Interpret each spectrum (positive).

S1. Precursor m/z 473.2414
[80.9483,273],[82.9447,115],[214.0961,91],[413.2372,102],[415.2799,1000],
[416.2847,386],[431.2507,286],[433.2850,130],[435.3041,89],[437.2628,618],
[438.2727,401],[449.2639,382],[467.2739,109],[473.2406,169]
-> Precursor loses HCl to 437.2628. Formula: undetermined. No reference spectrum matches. Elutes at 6.0 min.

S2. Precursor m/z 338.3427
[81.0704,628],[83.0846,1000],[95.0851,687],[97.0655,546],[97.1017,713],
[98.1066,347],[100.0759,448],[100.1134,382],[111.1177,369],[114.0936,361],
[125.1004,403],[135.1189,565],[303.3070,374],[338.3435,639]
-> Composition C22H44NO+; not identified further. A better scan would help confirm this. Elutes at 6.3 min.

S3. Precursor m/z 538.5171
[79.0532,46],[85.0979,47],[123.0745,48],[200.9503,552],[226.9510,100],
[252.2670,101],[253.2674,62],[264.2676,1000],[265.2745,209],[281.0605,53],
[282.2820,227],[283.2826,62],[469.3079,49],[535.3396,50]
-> Composition C34H68NO3+; not identified further. A better scan would help confirm this. Elutes at 6.7 min.

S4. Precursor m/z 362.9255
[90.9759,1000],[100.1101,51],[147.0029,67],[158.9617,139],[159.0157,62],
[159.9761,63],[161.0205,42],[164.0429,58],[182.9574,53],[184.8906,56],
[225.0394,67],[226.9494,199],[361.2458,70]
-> Likely inorganic or metal-containing ion. Confidence 0.80. Elutes at 6.8 min.

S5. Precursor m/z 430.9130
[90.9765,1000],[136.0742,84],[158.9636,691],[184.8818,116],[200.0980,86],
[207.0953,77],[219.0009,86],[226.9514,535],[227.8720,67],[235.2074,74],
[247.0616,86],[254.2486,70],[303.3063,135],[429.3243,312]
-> Likely inorganic or metal-containing ion. Confidence 0.80. Elutes at 6.8 min.

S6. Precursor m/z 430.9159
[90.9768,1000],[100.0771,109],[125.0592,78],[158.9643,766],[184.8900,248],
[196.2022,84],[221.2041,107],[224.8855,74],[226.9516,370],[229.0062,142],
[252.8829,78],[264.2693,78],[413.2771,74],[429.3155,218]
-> Likely inorganic or metal-containing ion. A better scan would help confirm this. Confidence 0.74. Elutes at 6.8 min.

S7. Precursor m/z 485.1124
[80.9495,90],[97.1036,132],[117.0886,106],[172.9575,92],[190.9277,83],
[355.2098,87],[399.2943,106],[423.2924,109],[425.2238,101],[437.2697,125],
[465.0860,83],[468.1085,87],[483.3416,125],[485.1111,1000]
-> Ion formula probably C23H21F3N2NaO3S+. This ion alone may not settle the call. Elutes at 6.8 min.

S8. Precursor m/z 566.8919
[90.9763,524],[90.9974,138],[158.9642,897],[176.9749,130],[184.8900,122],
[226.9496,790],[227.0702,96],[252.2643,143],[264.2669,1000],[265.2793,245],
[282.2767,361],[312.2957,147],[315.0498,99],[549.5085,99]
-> Likely inorganic or metal-containing ion. A better scan would help confirm this. Confidence 0.77. Elutes at 6.8 min.

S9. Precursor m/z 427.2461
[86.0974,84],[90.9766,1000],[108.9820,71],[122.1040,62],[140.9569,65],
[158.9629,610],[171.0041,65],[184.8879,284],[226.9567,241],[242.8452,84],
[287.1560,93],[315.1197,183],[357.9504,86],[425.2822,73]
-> Ion formula probably C24H36NaO5+. A better scan would help confirm this. Some main peaks are unassigned, so the spectrum may be mixed. Elutes at 6.9 min.

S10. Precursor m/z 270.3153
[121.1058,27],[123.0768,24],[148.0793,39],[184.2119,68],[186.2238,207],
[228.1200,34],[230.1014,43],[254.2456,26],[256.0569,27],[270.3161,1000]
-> Ion formula probably C18H40N+. Elutes at 6.9 min.

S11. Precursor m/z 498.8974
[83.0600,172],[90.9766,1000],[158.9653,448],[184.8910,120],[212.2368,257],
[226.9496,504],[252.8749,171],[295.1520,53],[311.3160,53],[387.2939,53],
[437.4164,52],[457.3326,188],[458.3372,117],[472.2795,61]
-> Likely inorganic or metal-containing ion. A better scan would help confirm this. Confidence 0.73. Elutes at 6.9 min.

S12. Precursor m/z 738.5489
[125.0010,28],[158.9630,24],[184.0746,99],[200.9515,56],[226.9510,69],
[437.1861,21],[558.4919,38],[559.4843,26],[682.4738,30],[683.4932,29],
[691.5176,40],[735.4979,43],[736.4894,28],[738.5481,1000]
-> Formula: undetermined. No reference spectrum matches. Elutes at 6.9 min.

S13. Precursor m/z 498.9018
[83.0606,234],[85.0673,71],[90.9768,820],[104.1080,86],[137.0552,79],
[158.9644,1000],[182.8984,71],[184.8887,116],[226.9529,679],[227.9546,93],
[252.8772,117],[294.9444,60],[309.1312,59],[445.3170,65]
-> Likely inorganic or metal-containing ion. Confidence 0.80. Elutes at 7.0 min.

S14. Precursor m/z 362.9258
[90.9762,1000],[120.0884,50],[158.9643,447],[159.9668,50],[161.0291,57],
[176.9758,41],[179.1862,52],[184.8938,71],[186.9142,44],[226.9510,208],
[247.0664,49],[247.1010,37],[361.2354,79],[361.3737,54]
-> Likely inorganic or metal-containing ion. Confidence 0.80. Elutes at 7.0 min.

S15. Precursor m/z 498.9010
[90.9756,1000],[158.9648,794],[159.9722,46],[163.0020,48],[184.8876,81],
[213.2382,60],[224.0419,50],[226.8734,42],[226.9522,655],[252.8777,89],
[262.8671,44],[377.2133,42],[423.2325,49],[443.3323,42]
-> Likely inorganic or metal-containing ion. Confidence 0.80. Elutes at 7.0 min.

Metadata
Source given for the study: multiple bacteria species
Instrument: maXis
Study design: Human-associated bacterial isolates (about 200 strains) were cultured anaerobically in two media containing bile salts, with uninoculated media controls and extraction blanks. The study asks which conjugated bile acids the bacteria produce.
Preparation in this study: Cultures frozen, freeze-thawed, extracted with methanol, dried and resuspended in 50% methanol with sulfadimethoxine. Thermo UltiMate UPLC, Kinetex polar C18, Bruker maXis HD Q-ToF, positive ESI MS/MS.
Material: bacterial culture
Extract: methanol
Method: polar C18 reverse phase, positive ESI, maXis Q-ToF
Time: 72 h anaerobic incubation
Medium: fecal culture medium with bile salts
Strain: Veillonella sp. 3_1_44
Study: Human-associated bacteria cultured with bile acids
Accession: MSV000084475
